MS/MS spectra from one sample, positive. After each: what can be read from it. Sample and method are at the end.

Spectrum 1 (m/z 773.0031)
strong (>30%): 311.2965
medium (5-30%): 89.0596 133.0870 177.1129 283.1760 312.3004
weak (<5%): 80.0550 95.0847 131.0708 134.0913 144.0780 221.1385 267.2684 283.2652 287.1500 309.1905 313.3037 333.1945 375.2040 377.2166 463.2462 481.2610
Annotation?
By mass alone: 89.0596 C4H9O2+. Elutes at 7.3 min.

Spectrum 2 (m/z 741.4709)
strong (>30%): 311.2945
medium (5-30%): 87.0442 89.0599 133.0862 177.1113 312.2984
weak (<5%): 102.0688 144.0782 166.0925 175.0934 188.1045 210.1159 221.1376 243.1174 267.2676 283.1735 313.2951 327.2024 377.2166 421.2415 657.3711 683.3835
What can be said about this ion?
By mass alone: 89.0599 C4H9O2+, 87.0442 C4H7O2+. Elutes at 7.3 min.

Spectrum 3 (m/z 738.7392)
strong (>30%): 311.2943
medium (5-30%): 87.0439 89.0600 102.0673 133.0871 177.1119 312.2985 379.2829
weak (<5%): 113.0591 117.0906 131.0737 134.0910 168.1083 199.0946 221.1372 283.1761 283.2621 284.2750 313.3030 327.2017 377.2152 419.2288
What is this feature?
By mass alone: 89.0600 C4H9O2+, 87.0439 C4H7O2+. Elutes at 7.3 min.

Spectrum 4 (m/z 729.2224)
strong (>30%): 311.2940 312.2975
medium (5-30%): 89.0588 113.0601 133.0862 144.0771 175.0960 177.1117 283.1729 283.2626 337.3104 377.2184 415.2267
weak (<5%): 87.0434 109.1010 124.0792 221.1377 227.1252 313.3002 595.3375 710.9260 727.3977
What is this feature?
By mass alone: 113.0601 C6H9O2+, 89.0588 C4H9O2+. Elutes at 7.3 min.

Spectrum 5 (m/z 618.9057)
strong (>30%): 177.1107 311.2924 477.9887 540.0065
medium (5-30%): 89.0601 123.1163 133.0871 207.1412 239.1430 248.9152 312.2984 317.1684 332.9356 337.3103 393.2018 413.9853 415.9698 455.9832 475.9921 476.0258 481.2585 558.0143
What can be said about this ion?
By mass alone: 123.1163 C9H15+, 89.0601 C4H9O2+. Elutes at 7.4 min.

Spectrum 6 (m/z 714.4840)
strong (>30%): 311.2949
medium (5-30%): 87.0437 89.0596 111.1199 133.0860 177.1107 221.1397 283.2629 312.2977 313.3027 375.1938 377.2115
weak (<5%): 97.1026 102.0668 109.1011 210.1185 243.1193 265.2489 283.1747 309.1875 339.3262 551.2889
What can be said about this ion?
By mass alone: 89.0596 C4H9O2+, 87.0437 C4H7O2+. Elutes at 7.5 min.

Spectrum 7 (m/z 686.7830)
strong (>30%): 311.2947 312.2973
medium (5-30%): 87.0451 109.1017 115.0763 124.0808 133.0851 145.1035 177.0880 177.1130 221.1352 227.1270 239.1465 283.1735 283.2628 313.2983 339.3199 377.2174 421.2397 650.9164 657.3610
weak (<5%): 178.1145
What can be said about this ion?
By mass alone: 115.0763 C6H11O2+, 109.1017 C8H13+, 87.0451 C4H7O2+. Elutes at 7.5 min.

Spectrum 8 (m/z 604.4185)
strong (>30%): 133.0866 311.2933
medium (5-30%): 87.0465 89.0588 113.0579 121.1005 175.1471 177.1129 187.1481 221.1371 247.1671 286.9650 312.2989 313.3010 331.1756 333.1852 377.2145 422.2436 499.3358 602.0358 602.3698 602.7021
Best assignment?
By mass alone: 121.1005 C9H13+, 89.0588 C4H9O2+. Elutes at 7.6 min.

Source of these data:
Source: Homo sapiens
Mass spectrometer: maXis
Time: clinic visit
Treatment: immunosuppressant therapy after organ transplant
Side: Left
Method: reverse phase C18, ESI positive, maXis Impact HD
Extract: methanol 100%
Material: face skin swab
Clinical group: transplant recipients, chronic illness
Data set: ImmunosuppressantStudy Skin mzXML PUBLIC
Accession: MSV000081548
